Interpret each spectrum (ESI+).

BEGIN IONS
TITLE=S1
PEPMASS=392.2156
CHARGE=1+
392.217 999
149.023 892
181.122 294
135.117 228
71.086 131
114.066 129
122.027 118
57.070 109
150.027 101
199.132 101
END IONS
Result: Small ions: 135.117 C10H15+, 71.086 C5H11+, 57.070 C4H9+. Ranked ion formulas (unconfirmed): C20H30N3O5+ (score 0.25, explains 95%). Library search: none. It comes off at 3.1 min.

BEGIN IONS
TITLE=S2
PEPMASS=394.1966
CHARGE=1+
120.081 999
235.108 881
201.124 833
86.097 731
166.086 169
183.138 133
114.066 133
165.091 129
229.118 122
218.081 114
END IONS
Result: [M+H]+ of C19H27N3O6; a weak lead is Leu-Phe-Asp, CC(C)CC(N)C(=O)NC(Cc1ccccc1)C(=O)NC(CC(=O)O)C(=O)O or something close to it. Confidence 0.52. It comes off at 3.1 min.
Peaks:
- 235.108 C12H15N2O3+
- 229.118 C10H17N2O4+
- 218.081 C12H12NO3+
- 201.124 C9H17N2O3+
- 183.138 C11H19O2+
- 166.086 C9H12NO2+
- 165.091 C10H13O2+
- 120.081 C8H10N+
- 114.066 C4H8N3O+
- 86.097 C5H12N+

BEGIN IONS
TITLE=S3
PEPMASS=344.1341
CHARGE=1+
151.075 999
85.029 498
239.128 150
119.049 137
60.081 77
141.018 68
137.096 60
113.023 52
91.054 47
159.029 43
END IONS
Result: [M+NH4]+ of C15H18O8; a weak lead is 4-vinylguaiacol glucuronide, C=Cc1ccc(OC2OC(C(=O)O)C(O)C(O)C2O)c(OC)c1 or something close to it. Class: Organooxygen compounds. Confidence 0.51. It comes off at 3.0 min.
Peaks:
- 239.128 C13H19O4+
- 159.029 C6H7O5+
- 151.075 C9H11O2+
- 141.018 C6H5O4+
- 137.096 C9H13O+
- 119.049 C8H7O+
- 113.023 C5H5O3+
- 91.054 C7H7+
- 85.029 C4H5O2+
Candidates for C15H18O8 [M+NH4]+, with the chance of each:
- 4-vinylguaiacol glucuronide, C=Cc1ccc(OC2OC(C(=O)O)C(O)C(O)C2O)c(OC)c1 22%
- something else 78%

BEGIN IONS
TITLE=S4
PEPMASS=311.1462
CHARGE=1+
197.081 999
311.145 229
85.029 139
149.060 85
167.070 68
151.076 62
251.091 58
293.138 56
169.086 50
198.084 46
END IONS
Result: Ion C14H24NaO6+, likely [M+Na]+ of C14H24O6; structure open. Another ion of the same compound would help confirm this. Confidence 0.73. It comes off at 3.3 min.
Peaks:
- 311.145 precursor
- 197.081 C10H13O4+
- 169.086 C9H13O3+
- 167.070 C9H11O3+
- 151.076 C9H11O2+
- 149.060 C9H9O2+
- 85.029 C4H5O2+

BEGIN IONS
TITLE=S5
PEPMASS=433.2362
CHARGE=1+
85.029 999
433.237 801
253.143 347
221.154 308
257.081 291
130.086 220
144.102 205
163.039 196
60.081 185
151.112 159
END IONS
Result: Ion C20H37N2O6S+, likely [M+H]+ of C20H36N2O6S; structure open. This scan alone may not settle the call. Confidence 0.86. It comes off at 3.0 min.
Peaks:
- 433.237 precursor
- 257.081 C7H17N2O6S+
- 253.143 C14H21O4+
- 221.154 C14H21O2+
- 163.039 C9H7O3+
- 151.112 C10H15O+
- 144.102 C7H14NO2+
- 130.086 C6H12NO2+
- 85.029 C4H5O2+
- 60.081 C3H10N+
Candidates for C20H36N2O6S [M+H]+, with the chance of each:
- CCCCCC=CC(CC(=O)OC(CC(=O)[O-])C[N+](C)(C)C)SCC(N)C(=O)O (in silico) 12%
- CCCCCC=CC(CC(=O)OC(CCC(=O)[O-])[N+](C)(C)C)SCC(N)C(=O)O (in silico) 3%
- something else 85%

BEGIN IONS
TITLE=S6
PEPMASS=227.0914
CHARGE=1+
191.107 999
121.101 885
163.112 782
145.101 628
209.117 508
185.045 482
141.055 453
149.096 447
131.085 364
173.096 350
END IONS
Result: Ion C11H15O5+, likely [M+H]+ of C11H14O5; structure open. Confidence 0.79. It comes off at 3.1 min.
Peaks:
- 185.045 C8H9O5+ (loss of C3H6)
- 149.096 C10H13O+ (loss of CH2O4)
- 141.055 C7H9O3+ (loss of C4H6O2)
- 131.085 C10H11+ (loss of CH4O5)
- 121.101 C9H13+

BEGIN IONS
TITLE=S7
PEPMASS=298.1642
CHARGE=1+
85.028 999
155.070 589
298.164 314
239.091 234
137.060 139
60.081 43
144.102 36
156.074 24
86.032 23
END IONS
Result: Tentative composition C15H24NO5+. Another ion of the same compound would help confirm this. Confidence 0.83. It comes off at 3.0 min.
Peaks:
- 298.164 precursor
- 239.091 C12H15O5+ (loss of C3H9N)
- 155.070 C8H11O3+
- 137.060 C8H9O2+
- 85.028 C4H5O2+
- 60.081 C3H10N+

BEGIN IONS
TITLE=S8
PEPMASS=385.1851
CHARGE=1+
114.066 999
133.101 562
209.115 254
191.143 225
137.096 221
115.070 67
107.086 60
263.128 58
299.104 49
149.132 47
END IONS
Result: Ion C19H29O8+, likely [M+H]+ of C19H28O8; structure open. It comes off at 3.1 min.

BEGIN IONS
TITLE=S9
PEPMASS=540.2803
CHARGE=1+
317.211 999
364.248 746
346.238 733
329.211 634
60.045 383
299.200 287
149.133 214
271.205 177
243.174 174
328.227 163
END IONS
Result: Tentative composition C27H42NO10+. Confidence 0.59. It comes off at 3.3 min.
Peaks:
- 364.248 C21H34NO4+
- 346.238 C21H32NO3+
- 329.211 C21H29O3+
- 328.227 C21H30NO2+
- 317.211 C20H29O3+
- 299.200 C20H27O2+
- 271.205 C19H27O+
- 243.174 C17H23O+
- 149.133 C11H17+
- 60.045 C2H6NO+

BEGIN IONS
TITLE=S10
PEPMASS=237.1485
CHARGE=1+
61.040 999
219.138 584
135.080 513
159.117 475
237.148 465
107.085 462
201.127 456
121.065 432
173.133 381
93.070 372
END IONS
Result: Composition C14H21O3+; not identified further. Confidence 0.99. It comes off at 3.3 min.
Peaks:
- 237.148 precursor
- 219.138 C14H19O2+ (loss of H2O)
- 201.127 C14H17O+ (loss of 2 H2O)
- 173.133 C13H17+ (loss of CH2O2 + H2O)
- 159.117 C12H15+ (loss of C2H6O3)
- 135.080 C9H11O+
- 121.065 C8H9O+
- 107.085 C8H11+
- 93.070 C7H9+

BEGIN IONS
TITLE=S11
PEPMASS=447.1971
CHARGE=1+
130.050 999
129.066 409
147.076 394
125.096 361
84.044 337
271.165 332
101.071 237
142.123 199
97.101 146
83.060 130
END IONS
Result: Ion C19H31N2O10+, likely [M+H]+ of C19H30N2O10; structure open. Class: Carboxylic acids and derivatives. Confidence 0.82. It comes off at 3.0 min.
Peaks:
- 271.165 C13H23N2O4+
- 147.076 C5H11N2O3+
- 142.123 C8H16NO+
- 130.050 C5H8NO3+
- 129.066 C5H9N2O2+
- 125.096 C8H13O+
- 101.071 C4H9N2O+
- 97.101 C7H13+
- 84.044 C4H6NO+
- 83.060 C4H7N2+

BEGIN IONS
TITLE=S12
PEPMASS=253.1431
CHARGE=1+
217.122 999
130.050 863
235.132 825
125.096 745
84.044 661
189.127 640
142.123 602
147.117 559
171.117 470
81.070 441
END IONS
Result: Ion C14H21O4+, likely [M+H]+ of C14H20O4; structure open. Confidence 0.74. It comes off at 3.1 min.
Peaks:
- 235.132 C14H19O3+ (loss of H2O)
- 217.122 C14H17O2+ (loss of 2 H2O)
- 189.127 C13H17O+ (loss of CH2O2 + H2O)
- 171.117 C13H15+ (loss of CH6O4)
- 147.117 C11H15+
- 125.096 C8H13O+
- 81.070 C6H9+

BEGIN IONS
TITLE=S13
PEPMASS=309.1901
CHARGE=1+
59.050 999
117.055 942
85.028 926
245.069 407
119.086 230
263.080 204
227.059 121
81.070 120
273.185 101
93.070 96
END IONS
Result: Ion C14H29O7+, likely [M+H]+ of C14H28O7; structure open. This scan alone may not settle the call. Confidence 0.76. It comes off at 3.2 min.
Peaks:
- 119.086 C9H11+
- 117.055 C5H9O3+
- 93.070 C7H9+
- 85.028 C4H5O2+
- 81.070 C6H9+
- 59.050 C3H7O+
Candidates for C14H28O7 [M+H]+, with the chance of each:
- CC(CO)OCC(C)OCC(C)OCC(C)OCC(=O)O 18%
- CC(O)COC(C)COC(C)COC(C)COC(=O)CO (in silico) 5%
- something else 77%

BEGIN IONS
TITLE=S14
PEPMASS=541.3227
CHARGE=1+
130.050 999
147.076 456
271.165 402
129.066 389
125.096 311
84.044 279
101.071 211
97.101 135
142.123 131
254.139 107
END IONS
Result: Tentative composition C26H45N4O8+. Class: Carboxylic acids and derivatives. Confidence 0.85. It comes off at 3.2 min.
Peaks:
- 271.165 C13H23N2O4+
- 254.139 C13H20NO4+
- 147.076 C5H11N2O3+
- 142.123 C8H16NO+
- 130.050 C5H8NO3+
- 129.066 C5H9N2O2+
- 125.096 C8H13O+
- 101.071 C4H9N2O+
- 97.101 C7H13+
- 84.044 C4H6NO+

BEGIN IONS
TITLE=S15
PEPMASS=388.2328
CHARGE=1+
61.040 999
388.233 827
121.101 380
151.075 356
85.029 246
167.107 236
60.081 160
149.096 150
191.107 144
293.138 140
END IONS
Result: Composition C19H34NO7+; not identified further. Class: Fatty Acyls. Confidence 0.94. It comes off at 3.0 min.
Peaks:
- 388.233 precursor
- 293.138 C16H21O5+ (loss of C3H13NO2)
- 191.107 C12H15O2+
- 167.107 C10H15O2+
- 151.075 C9H11O2+
- 149.096 C10H13O+
- 121.101 C9H13+
- 85.029 C4H5O2+
- 60.081 C3H10N+

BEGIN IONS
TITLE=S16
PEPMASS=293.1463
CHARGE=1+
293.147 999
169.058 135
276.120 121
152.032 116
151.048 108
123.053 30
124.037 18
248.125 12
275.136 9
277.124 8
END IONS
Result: Tentatively the lipid FA 8:1 amide of glutamine (C13H22N2O4, [M+Na]+). Confidence 0.57. It comes off at 3.2 min.
Peaks:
- 293.147 precursor
- 276.120 C13H19NNaO4+ (loss of NH3)
- 275.136 C13H20N2NaO3+ (loss of H2O)
- 248.125 C12H19NNaO3+ (loss of CH3NO)
- 169.058 C5H10N2NaO3+
- 152.032 C5H7NNaO3+
- 151.048 C5H8N2NaO2+
- 124.037 C4H7NNaO2+
- 123.053 C4H8N2NaO+

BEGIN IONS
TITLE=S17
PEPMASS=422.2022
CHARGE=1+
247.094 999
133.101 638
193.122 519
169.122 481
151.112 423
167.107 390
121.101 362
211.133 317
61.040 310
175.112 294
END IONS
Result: Tentative composition C18H32NO10+. Another ion of the same compound would help confirm this. Confidence 0.87. It comes off at 3.0 min.
Peaks:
- 211.133 C12H19O3+
- 193.122 C12H17O2+
- 175.112 C12H15O+
- 169.122 C10H17O2+
- 167.107 C10H15O2+
- 151.112 C10H15O+
- 133.101 C10H13+
- 121.101 C9H13+

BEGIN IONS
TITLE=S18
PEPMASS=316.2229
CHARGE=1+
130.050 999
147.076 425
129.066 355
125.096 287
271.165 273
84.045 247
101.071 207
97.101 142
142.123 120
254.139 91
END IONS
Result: Ion C15H30N3O4+, likely [M+NH4]+ of C15H26N2O4; structure open. Class: Carboxylic acids and derivatives. Confidence 0.77. It comes off at 3.2 min.
Peaks:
- 271.165 C13H23N2O4+ (loss of C2H7N)
- 147.076 C5H11N2O3+
- 142.123 C8H16NO+
- 130.050 C5H8NO3+
- 129.066 C5H9N2O2+
- 125.096 C8H13O+
- 101.071 C4H9N2O+
- 97.101 C7H13+
- 84.045 C4H6NO+

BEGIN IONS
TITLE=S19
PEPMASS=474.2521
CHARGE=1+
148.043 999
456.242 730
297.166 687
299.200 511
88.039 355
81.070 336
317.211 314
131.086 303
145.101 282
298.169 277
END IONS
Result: Ion C23H40NO7S+, likely [M+H]+ of C23H39NO7S; structure open. Confidence 0.79. It comes off at 3.2 min.
Peaks:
- 456.242 C23H38NO6S+ (loss of H2O)
- 317.211 C20H29O3+
- 299.200 C20H27O2+
- 297.166 C20H25S+
- 148.043 C5H10NO2S+
- 145.101 C11H13+
- 131.086 C10H11+
- 88.039 C3H6NO2+
- 81.070 C6H9+

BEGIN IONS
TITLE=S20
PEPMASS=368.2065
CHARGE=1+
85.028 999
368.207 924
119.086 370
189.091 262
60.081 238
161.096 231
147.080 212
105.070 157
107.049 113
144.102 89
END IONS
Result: Tentatively the lipid CAR 12:4;O2 (C19H29NO6, [M+H]+). Confidence 0.51. It comes off at 3.2 min.
Peaks:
- 368.207 precursor
- 189.091 C12H13O2+
- 161.096 C11H13O+
- 147.080 C10H11O+
- 144.102 C7H14NO2+
- 119.086 C9H11+
- 107.049 C7H7O+
- 105.070 C8H9+
- 85.028 C4H5O2+
- 60.081 C3H10N+

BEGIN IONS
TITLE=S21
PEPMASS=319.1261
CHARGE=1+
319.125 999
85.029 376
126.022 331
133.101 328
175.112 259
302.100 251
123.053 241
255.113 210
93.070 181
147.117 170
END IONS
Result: Ion C14H20N2NaO5+, likely [M+Na]+ of C14H20N2O5; structure open. Confidence 0.79. It comes off at 3.2 min.
Peaks:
- 319.125 precursor
- 302.100 C14H17NNaO5+ (loss of NH3)
- 175.112 C12H15O+
- 147.117 C11H15+
- 133.101 C10H13+
- 123.053 C4H8N2NaO+
- 93.070 C7H9+
- 85.029 C4H5O2+

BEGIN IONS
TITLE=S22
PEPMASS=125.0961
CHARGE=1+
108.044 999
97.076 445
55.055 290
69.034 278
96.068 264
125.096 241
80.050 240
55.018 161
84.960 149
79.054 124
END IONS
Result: Composition C8H13O+; not identified further. It comes off at 3.2 min.

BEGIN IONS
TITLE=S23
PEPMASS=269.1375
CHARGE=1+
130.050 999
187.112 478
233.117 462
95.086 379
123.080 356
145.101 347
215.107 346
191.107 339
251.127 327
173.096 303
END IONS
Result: Tentative composition C14H21O5+. This scan alone may not settle the call. Confidence 0.78. It comes off at 3.0 min.
Peaks:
- 251.127 C14H19O4+ (loss of H2O)
- 233.117 C14H17O3+ (loss of 2 H2O)
- 215.107 C14H15O2+ (loss of 3 H2O)
- 191.107 C12H15O2+ (loss of C2H6O3)
- 187.112 C13H15O+ (loss of CH6O4)
- 173.096 C12H13O+ (loss of C2H8O4)
- 145.101 C11H13+
- 123.080 C8H11O+
- 95.086 C7H11+

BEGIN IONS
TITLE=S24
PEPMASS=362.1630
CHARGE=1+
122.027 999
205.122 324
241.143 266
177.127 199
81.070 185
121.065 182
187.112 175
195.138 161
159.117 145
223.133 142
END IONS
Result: Ion C16H28NO6S+, likely [M+H]+ of C16H27NO6S; structure open. Confidence 0.90. It comes off at 3.3 min.
Peaks:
- 241.143 C13H21O4+
- 223.133 C13H19O3+
- 205.122 C13H17O2+
- 195.138 C12H19O2+
- 187.112 C13H15O+
- 177.127 C12H17O+
- 159.117 C12H15+
- 122.027 C3H8NO2S+
- 121.065 C8H9O+
- 81.070 C6H9+

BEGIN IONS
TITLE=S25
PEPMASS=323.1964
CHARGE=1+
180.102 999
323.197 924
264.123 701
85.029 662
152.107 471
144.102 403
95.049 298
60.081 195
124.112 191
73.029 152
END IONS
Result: Ion C17H27N2O4+, likely [M+H]+ of C17H26N2O4; structure open. Confidence 0.78. It comes off at 3.3 min.
Peaks:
- 323.197 precursor
- 264.123 C14H18NO4+ (loss of C3H9N)
- 180.102 C10H14NO2+
- 152.107 C9H14NO+
- 144.102 C7H14NO2+
- 124.112 C8H14N+
- 95.049 C6H7O+
- 85.029 C4H5O2+
- 73.029 C3H5O2+
- 60.081 C3H10N+
Candidates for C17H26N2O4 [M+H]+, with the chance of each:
- CCCCc1ccc(C(=O)OC(CC(=O)[O-])C[N+](C)(C)C)nc1 (in silico) 17%
- something else 83%

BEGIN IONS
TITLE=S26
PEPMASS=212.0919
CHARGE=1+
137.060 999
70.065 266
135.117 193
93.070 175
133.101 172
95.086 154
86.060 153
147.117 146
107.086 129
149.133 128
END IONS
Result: Ion C10H14NO4+, likely [M+H]+ of C10H13NO4; structure open. Confidence 0.83. It comes off at 3.3 min.
Peaks:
- 137.060 C8H9O2+ (loss of C2H5NO2)
- 107.086 C8H11+
- 95.086 C7H11+
- 93.070 C7H9+
- 86.060 C4H8NO+
- 70.065 C4H8N+
Candidates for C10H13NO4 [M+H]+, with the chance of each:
- 2-[(4-hydroxy-3-methoxyphenyl)methylamino]acetic acid, COc1cc(CNCC(=O)O)ccc1O 13%
- something else 87%

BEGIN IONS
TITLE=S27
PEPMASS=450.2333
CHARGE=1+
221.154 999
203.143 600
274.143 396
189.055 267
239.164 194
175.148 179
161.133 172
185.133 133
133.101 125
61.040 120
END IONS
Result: Tentative composition C20H36NO10+. Confidence 0.51. It comes off at 3.2 min.
Peaks:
- 239.164 C14H23O3+
- 221.154 C14H21O2+
- 203.143 C14H19O+
- 189.055 C11H9O3+
- 185.133 C14H17+
- 175.148 C13H19+
- 161.133 C12H17+
- 133.101 C10H13+

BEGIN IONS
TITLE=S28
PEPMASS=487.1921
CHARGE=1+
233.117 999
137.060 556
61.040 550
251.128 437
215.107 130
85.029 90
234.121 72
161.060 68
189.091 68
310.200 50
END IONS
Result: Small ions: 85.029 C4H5O2+. Ranked ion formulas (unconfirmed): C21H31N2O11+ (score 0.48, explains 95%). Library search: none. It comes off at 3.2 min.

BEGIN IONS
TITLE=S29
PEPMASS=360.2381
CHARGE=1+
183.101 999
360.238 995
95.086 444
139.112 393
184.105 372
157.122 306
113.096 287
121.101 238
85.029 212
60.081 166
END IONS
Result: Tentatively the lipid CAR 11:1;O2 (C18H33NO6, [M+H]+). Confidence 0.51. It comes off at 3.1 min.
Peaks:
- 360.238 precursor
- 183.101 C10H15O3+
- 157.122 C9H17O2+
- 139.112 C9H15O+
- 121.101 C9H13+
- 113.096 C7H13O+
- 95.086 C7H11+
- 85.029 C4H5O2+
- 60.081 C3H10N+

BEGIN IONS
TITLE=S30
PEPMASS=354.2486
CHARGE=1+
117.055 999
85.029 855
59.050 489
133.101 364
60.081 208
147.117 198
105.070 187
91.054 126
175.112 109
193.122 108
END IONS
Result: Ranked ion formulas (unconfirmed): C16H36NO7+ (score 0.81, explains 100%). If C16H36NO7+: peaks explained: 193.122 C12H17O2+, 175.112 C12H15O+, 147.117 C11H15+, 133.101 C10H13+, 117.055 C5H9O3+, 105.070 C8H9+, 91.054 C7H7+, 85.029 C4H5O2+, 59.050 C3H7O+. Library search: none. It comes off at 3.1 min.

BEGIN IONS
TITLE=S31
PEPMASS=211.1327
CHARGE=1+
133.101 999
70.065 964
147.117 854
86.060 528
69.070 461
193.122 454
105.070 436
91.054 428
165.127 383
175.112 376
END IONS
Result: Precursor loses H2O to 193.122, 2 H2O to 175.112, CH2O2 to 165.127, CH2O2 + H2O to 147.117. Small ions: 147.117 C11H15+, 133.101 C10H13+, 105.070 C8H9+, 91.054 C7H7+, 69.070 C5H9+. No formula scored well. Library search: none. It comes off at 3.2 min.

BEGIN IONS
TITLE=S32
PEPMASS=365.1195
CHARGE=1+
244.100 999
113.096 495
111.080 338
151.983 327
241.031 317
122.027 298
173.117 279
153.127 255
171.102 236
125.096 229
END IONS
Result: Ion C14H25N2O5S2+, likely [M+H]+ of C14H24N2O5S2; structure open. Confidence 0.76. It comes off at 3.0 min.
Peaks:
- 244.100 C11H18NO3S+
- 241.031 C6H13N2O4S2+
- 173.117 C9H17O3+
- 171.102 C9H15O3+
- 153.127 C10H17O+
- 151.983 C3H6NO2S2+
- 125.096 C8H13O+
- 122.027 C3H8NO2S+
- 113.096 C7H13O+
- 111.080 C7H11O+

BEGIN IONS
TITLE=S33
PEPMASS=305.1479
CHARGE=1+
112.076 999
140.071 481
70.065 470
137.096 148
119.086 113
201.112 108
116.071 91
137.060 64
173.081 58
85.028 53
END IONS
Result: Small ions: 119.086 C9H11+, 116.071 C5H10NO2+, 85.028 C4H5O2+, 70.065 C4H8N+. Ranked ion formulas (unconfirmed): C16H21N2O4+ (score 0.13, explains 91%). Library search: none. It comes off at 3.1 min.

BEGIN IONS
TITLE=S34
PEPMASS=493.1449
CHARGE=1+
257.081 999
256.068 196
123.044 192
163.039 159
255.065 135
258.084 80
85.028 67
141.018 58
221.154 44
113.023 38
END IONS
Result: Small ions: 85.028 C4H5O2+. Ranked ion formulas (unconfirmed): C22H25N2O11+ (score 0.33, explains 95%). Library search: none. It comes off at 3.0 min.

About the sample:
Sample origin: Homo sapiens
Acquired on: Q Exactive
Sample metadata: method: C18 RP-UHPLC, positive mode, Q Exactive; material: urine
Data set: IIN - Seed Urine Data
Keywords: Urine, Diabetes, Human
Accession: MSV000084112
